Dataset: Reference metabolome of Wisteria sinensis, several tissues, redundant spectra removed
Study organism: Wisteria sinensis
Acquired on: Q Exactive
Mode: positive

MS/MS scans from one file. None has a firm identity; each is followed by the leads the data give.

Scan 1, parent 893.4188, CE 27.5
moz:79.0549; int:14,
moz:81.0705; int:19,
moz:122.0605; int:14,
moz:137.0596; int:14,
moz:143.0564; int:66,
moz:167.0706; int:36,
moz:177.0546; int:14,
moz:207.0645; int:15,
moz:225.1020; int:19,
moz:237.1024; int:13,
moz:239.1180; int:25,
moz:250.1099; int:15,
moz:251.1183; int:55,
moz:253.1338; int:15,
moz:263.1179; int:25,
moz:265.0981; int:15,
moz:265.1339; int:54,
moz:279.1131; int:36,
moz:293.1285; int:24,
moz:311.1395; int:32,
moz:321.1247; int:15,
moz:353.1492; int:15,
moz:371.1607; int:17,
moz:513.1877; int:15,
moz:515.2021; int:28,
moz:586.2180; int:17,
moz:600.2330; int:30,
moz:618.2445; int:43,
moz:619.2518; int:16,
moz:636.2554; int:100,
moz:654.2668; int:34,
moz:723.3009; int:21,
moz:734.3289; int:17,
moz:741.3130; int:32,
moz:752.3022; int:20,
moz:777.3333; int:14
Low-mass fragments fit 167.0706 C9H11O3+, 122.0605 C7H8NO+.

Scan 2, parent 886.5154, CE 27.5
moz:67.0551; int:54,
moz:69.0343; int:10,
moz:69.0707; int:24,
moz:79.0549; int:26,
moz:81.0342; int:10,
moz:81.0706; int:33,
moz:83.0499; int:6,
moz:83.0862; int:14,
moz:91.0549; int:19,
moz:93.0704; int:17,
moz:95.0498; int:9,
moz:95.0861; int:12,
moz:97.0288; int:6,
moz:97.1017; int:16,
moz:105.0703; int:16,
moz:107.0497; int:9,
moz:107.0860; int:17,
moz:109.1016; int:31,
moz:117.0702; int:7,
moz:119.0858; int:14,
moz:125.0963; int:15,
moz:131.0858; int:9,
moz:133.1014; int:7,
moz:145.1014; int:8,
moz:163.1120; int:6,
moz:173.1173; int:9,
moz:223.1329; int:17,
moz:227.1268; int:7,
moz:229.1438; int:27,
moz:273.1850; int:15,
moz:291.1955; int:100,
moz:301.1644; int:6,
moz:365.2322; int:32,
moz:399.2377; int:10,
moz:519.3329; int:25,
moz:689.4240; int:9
Likely formula C45H72O16 ([M+NH4]+, ion C45H76NO16+).
Peak formulas, by exact mass: m/z 67.0551 C5H7+; m/z 69.0343 C4H5O+; m/z 69.0707 C5H9+; m/z 79.0549 C6H7+; m/z 81.0342 C5H5O+; m/z 81.0706 C6H9+; m/z 83.0499 C5H7O+; m/z 83.0862 C6H11+; m/z 91.0549 C7H7+; m/z 93.0704 C7H9+; m/z 95.0498 C6H7O+; m/z 95.0861 C7H11+; m/z 97.0288 C5H5O2+; m/z 97.1017 C7H13+; m/z 105.0703 C8H9+; m/z 107.0497 C7H7O+; m/z 107.0860 C8H11+; m/z 109.1016 C8H13+; m/z 117.0702 C9H9+; m/z 119.0858 C9H11+; m/z 125.0963 C8H13O+; m/z 131.0858 C10H11+; m/z 133.1014 C10H13+; m/z 145.1014 C11H13+; m/z 163.1120 C11H15O+; m/z 173.1173 C9H17O3+; m/z 223.1329 C13H19O3+; m/z 229.1438 C12H21O4+; m/z 273.1850 C18H25O2+; m/z 291.1955 C18H27O3+; m/z 301.1644 C15H25O6+; m/z 365.2322 C21H33O5+; m/z 399.2377 C21H35O7+; m/z 519.3329 C30H47O7+

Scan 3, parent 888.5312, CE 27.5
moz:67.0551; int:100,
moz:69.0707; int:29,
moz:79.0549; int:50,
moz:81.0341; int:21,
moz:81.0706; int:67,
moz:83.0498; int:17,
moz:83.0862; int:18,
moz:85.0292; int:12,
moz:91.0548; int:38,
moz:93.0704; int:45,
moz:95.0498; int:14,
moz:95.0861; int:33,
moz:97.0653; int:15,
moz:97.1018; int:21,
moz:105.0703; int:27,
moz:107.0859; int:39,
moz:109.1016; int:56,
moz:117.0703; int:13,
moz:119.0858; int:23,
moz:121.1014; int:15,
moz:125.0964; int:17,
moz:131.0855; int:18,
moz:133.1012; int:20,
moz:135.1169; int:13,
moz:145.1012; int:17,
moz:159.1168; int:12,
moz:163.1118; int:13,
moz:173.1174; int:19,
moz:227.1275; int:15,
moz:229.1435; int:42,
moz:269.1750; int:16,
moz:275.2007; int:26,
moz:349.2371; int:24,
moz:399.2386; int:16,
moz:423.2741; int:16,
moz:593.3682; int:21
Low-mass fragments fit 173.1174 C9H17O3+, 163.1118 C11H15O+, 159.1168 C12H15+, 145.1012 C11H13+, 135.1169 C10H15+, 133.1012 C10H13+, 131.0855 C10H11+, 125.0964 C8H13O+, 121.1014 C9H13+, 119.0858 C9H11+, 117.0703 C9H9+, 109.1016 C8H13+, 107.0859 C8H11+, 105.0703 C8H9+, 97.0653 C6H9O+, 95.0861 C7H11+, 95.0498 C6H7O+, 93.0704 C7H9+, 91.0548 C7H7+. Commonly read as 91.0548 (benzyl or tropylium), though other structures fit.

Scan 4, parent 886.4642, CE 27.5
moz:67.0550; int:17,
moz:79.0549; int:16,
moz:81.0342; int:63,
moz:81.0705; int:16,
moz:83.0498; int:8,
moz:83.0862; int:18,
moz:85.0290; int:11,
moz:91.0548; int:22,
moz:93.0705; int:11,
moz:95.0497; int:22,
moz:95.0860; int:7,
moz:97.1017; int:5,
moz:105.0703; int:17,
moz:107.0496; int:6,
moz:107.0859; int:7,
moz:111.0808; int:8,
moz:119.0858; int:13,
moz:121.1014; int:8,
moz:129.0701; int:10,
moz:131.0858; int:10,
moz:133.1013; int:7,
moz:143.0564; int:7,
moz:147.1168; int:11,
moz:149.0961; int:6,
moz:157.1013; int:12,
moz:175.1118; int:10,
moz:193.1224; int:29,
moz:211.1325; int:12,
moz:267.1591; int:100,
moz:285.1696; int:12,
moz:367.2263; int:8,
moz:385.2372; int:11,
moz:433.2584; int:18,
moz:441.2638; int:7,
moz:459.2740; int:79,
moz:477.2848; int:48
Low-mass fragments fit 157.1013 C12H13+, 149.0961 C10H13O+, 147.1168 C11H15+, 133.1013 C10H13+, 131.0858 C10H11+, 129.0701 C10H9+, 121.1014 C9H13+, 119.0858 C9H11+, 111.0808 C7H11O+, 107.0859 C8H11+, 107.0496 C7H7O+, 105.0703 C8H9+, 95.0860 C7H11+, 95.0497 C6H7O+, 93.0705 C7H9+, 91.0548 C7H7+. Commonly read as 91.0548 (benzyl or tropylium), though other structures fit.

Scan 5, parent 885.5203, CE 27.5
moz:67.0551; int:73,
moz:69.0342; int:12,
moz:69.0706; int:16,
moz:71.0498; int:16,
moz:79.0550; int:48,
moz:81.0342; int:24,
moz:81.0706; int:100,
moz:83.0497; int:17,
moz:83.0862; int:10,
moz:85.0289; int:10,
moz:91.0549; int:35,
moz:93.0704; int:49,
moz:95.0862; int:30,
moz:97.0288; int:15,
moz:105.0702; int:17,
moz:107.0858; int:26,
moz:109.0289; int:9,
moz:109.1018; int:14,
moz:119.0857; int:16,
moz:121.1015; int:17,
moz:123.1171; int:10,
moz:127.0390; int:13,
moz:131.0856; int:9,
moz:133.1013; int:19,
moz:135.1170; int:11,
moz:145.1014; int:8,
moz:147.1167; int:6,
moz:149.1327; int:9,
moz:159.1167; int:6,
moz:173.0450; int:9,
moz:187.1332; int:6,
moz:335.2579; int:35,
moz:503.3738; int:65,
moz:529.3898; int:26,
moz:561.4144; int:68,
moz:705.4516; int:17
Tentative composition C46H77O16+.
Peak formulas, by exact mass: m/z 67.0551 C5H7+; m/z 69.0342 C4H5O+; m/z 69.0706 C5H9+; m/z 71.0498 C4H7O+; m/z 79.0550 C6H7+; m/z 81.0342 C5H5O+; m/z 81.0706 C6H9+; m/z 83.0497 C5H7O+; m/z 83.0862 C6H11+; m/z 85.0289 C4H5O2+; m/z 91.0549 C7H7+; m/z 93.0704 C7H9+; m/z 95.0862 C7H11+; m/z 97.0288 C5H5O2+; m/z 105.0702 C8H9+; m/z 107.0858 C8H11+; m/z 109.0289 C6H5O2+; m/z 109.1018 C8H13+; m/z 119.0857 C9H11+; m/z 121.1015 C9H13+; m/z 123.1171 C9H15+; m/z 127.0390 C6H7O3+; m/z 131.0856 C10H11+; m/z 133.1013 C10H13+; m/z 135.1170 C10H15+; m/z 145.1014 C11H13+; m/z 147.1167 C11H15+; m/z 149.1327 C11H17+; m/z 159.1167 C12H15+; m/z 173.0450 C7H9O5+; m/z 187.1332 C10H19O3+; m/z 335.2579 C21H35O3+; m/z 503.3738 C31H51O5+; m/z 529.3898 C33H53O5+; m/z 561.4144 C34H57O6+

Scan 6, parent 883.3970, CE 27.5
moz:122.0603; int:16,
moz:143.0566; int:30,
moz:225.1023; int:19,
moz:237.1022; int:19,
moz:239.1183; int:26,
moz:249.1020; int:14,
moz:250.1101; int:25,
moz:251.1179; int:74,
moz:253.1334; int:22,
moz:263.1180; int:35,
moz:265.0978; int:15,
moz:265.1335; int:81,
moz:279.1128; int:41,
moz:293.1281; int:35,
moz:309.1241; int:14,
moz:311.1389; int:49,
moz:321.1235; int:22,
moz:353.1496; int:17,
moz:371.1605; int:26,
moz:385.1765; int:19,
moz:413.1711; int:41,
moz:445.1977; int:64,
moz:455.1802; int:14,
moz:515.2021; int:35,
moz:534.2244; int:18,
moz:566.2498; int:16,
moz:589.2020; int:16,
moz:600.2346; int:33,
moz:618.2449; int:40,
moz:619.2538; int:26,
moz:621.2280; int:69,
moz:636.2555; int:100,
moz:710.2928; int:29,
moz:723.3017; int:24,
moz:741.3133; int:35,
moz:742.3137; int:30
Low-mass fragments fit 122.0603 C7H8NO+.

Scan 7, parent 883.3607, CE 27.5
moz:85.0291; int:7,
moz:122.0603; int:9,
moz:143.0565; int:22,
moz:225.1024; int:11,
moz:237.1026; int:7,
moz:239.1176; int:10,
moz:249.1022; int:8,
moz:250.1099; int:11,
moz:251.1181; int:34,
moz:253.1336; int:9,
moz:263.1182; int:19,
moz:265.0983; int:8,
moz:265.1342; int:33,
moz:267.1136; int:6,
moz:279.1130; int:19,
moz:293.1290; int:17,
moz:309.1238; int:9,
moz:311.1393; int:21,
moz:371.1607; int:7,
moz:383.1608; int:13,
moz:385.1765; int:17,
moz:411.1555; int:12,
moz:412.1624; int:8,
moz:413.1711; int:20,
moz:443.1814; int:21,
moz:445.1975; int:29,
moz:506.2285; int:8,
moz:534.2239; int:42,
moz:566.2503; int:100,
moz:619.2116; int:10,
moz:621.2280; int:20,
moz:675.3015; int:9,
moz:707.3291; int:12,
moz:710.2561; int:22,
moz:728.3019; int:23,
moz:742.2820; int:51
Neutral losses: C6H8O6 to 707.3291. Low-mass fragments fit 122.0603 C7H8NO+.

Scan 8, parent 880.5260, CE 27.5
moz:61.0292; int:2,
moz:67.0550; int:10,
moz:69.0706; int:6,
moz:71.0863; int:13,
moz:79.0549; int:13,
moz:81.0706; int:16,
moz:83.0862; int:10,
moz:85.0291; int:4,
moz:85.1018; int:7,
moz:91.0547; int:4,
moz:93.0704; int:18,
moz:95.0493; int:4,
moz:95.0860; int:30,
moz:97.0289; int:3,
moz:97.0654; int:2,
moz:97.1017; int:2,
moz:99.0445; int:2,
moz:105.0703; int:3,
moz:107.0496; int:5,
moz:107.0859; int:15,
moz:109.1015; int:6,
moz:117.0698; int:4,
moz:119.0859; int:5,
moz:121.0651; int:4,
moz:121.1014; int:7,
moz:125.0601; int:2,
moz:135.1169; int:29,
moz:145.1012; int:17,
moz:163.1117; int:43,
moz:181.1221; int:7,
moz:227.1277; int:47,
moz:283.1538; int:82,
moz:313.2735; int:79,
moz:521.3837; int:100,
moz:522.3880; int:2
Likely formula C43H74O17 ([M+NH4]+, ion C43H78NO17+).
Peak formulas, by exact mass: m/z 67.0550 C5H7+; m/z 69.0706 C5H9+; m/z 71.0863 C5H11+; m/z 79.0549 C6H7+; m/z 81.0706 C6H9+; m/z 83.0862 C6H11+; m/z 85.1018 C6H13+; m/z 91.0547 C7H7+; m/z 93.0704 C7H9+; m/z 95.0493 C6H7O+; m/z 95.0860 C7H11+; m/z 107.0496 C7H7O+; m/z 107.0859 C8H11+; m/z 109.1015 C8H13+; m/z 117.0698 C9H9+; m/z 119.0859 C9H11+; m/z 121.1014 C9H13+; m/z 135.1169 C10H15+; m/z 145.1012 C11H13+; m/z 163.1117 C11H15O+; m/z 181.1221 C11H17O2+; m/z 227.1277 C12H19O4+; m/z 283.1538 C15H23O5+; m/z 313.2735 C19H37O3+; m/z 521.3837 C31H53O6+
